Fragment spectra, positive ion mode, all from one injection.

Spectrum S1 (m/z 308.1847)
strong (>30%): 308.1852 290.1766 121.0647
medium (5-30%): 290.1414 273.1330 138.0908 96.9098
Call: By mass alone: 138.0908 C8H12NO+, 121.0647 C8H9O+. tR 521 s.

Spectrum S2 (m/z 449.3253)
strong (>30%): 449.3251 [precursor] 305.2103 [C19H29O3+] 269.1892
medium (5-30%): 287.1997 [C19H27O2+] 251.1786 125.0959 [C8H13O+]
weak (<5%): 127.1118 [C8H15O+] 115.0753 69.0704 [C5H9+]
Call: Composition C27H45O5+; not identified further. May be an in-source fragment. Estimated probability 0.99. tR 718 s.

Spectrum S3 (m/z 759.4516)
strong (>30%): 433.3300 [C27H45O4+] 415.3195 [C27H43O3+] 397.3085 291.1947 [C18H27O3+] 273.1838 [C18H25O2+]
medium (5-30%): 451.3434 379.2977 309.1171 [C12H21O9+] 255.1731 [C18H23O+] 227.1784 [C17H23+] 213.1628 [C16H21+] 147.0652 [C6H11O4+] 129.0545 [C6H9O3+] 113.0960 [C7H13O+] 96.9949 85.0648 [C5H9O+] 85.0286 [C4H5O2+] 71.0495 [C4H7O+]
Call: Likely formula C39H66O14 ([M+H]+, ion C39H67O14+). Class: Steroids and steroid derivatives. Estimated probability 0.78. tR 538 s.

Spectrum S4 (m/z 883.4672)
strong (>30%): 429.2989 [C27H41O4+] 411.2883 [C27H39O3+]
medium (5-30%): 737.4077 [C39H61O13+] 735.3927 [C39H59O13+] 591.3513 [C33H51O9+] 589.3345 427.2831 [C27H39O4+] 285.1843 [C19H25O2+] 267.1739 [C19H23O+] 129.0545 [C6H9O3+] 85.0278 [C4H5O2+] 71.0487 [C4H7O+]
weak (<5%): 447.2368 [C25H35O7+] 293.1205 147.0649 [C6H11O4+]
Call: Likely formula C45H70O17 ([M+H]+, ion C45H71O17+). Class: Steroids and steroid derivatives. Estimated probability 0.85. tR 750 s.
Chance of each structure for C45H70O17 [M+H]+: CC1CCC2(OC1)OC1CC3C4C(=O)C=C5CC(OC6OC(CO)C(OC7OC(C)C(O)C(O)C7O)C(O)C6OC6OC(C)C(O)C(O)C6O)CCC5(C)C4CCC3(C)C1C2C (0.13); none of these (0.87)

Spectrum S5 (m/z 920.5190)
strong (>30%): 449.3250 [C27H45O5+] 413.3039 [C27H41O3+] 293.1222 [C12H21O8+] 129.0545 [C6H9O3+] 85.0287 [C4H5O2+]
medium (5-30%): 595.3844 [C33H55O9+] 431.3140 [C27H43O4+] 396.2963 395.2943 [C27H39O2+] 309.1169 [C12H21O9+] 305.2115 [C19H29O3+] 287.2001 [C19H27O2+] 275.1125 [C12H19O7+] 269.1895 [C19H25O+] 147.0650 [C6H11O4+] 111.0443 [C6H7O2+] 83.0492 [C5H7O+] 71.0496 [C4H7O+]
Call: Likely formula C45H74O18 ([M+NH4]+, ion C45H78NO18+). Class: Steroids and steroid derivatives. Estimated probability 0.74. tR 719 s.

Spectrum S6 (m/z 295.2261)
strong (>30%): 295.2256 [precursor] 277.2159 [C18H29O2+ loss of H2O] 99.0806 [C6H11O+]
medium (5-30%): 259.2057 [C18H27O+ loss of 2 H2O] 189.1118 179.1427 [C12H19O+] 163.1115 [C11H15O+] 161.1322 [C12H17+] 151.1115 [C10H15O+] 135.1170 [C10H15+] 133.1009 [C10H13+] 125.0959 [C8H13O+] 95.0857 [C7H11+] 93.0701 [C7H9+] 83.0860 [C6H11+] 81.0702 [C6H9+] 71.0860 [C5H11+] 67.0548 [C5H7+]
Call: Likely formula C18H30O3 ([M+H]+, ion C18H31O3+). Class: Fatty Acyls. Estimated probability 0.95. tR 765 s.

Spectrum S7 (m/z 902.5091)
strong (>30%): 395.2936 [C27H39O2+] 251.1788 [C19H23+]
medium (5-30%): 885.4822 [C45H73O17+ loss of NH3] 377.2827 [C27H37O+] 281.2255 [C21H29+] 269.1891 [C19H25O+] 129.0545 [C6H9O3+] 85.0288 [C4H5O2+] 71.0495 [C4H7O+]
weak (<5%): 147.0652 133.1011 [C10H13+] 115.0753 81.0702 [C6H9+] 69.0704
Call: Likely formula C45H72O17 ([M+NH4]+, ion C45H76NO17+). Estimated probability 0.77. tR 728 s.
Chance of each structure for C45H72O17 [M+NH4]+: CC1CCC(C(C)C2CCC3C4=CC(=O)C5CC(OC6OC(CO)C(O)C(O)C6OC6OC(C)C(O)C(O)C6O)CCC5(C)C4CCC32C)OC1OC1OC(C)C(O)C(O)C1O (0.21); CC1CCC(C(C)C2CCC3C4=CC(=O)C5CC(OC6OC(CO)C(OC7OC(C)C(O)C(O)C7O)C(O)C6O)CCC5(C)C4CCC32C)OC1OC1OC(C)C(O)C(O)C1O (0.08); CC1CCC2(OC1)OC1CC3C4CC=C5CC(OC6OC(CO)C(O)C(OC7OC(C)C(O)C(O)C7OC7OC(C)C(O)C(O)C7O)C6O)CCC5(C)C4CCC3(C)C1(O)C2C (0.05); CC1CCC2(OC1)OC1CC3C4CC=C5CC(OC6OC(C)C(OC7OC(C)C(OC8C(O)OC(CO)C(O)C8O)C(O)C7O)C(O)C6O)CCC5(C)C4CCC3(C)C1(O)C2C (0.05); CC1CCC2(OC1)OC1CC3C4C(O)C=C5CC(OC6OC(CO)C(OC7OC(C)C(O)C(O)C7O)C(O)C6OC6OC(C)C(O)C(O)C6O)CCC5(C)C4CCC3(C)C1C2C (0.04); none of these (0.57)

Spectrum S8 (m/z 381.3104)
strong (>30%): 381.3095 [precursor]
medium (5-30%): 83.0607 [C4H7N2+]
weak (<5%): 317.2076 68.0349
Call: Best ion formula, uncertain: C22H41N2O3+. Estimated probability 0.69. tR 712 s.

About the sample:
Species: Solanum swartzianum
Mass spectrometer: Q Exactive Plus
Preparation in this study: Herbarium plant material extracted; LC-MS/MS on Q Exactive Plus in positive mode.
Material: herbarium plant specimen
Method: positive mode, Q Exactive Plus
Project: RFA Herbarium Solanum samples 2018
Tags: Solanum, Herbarium
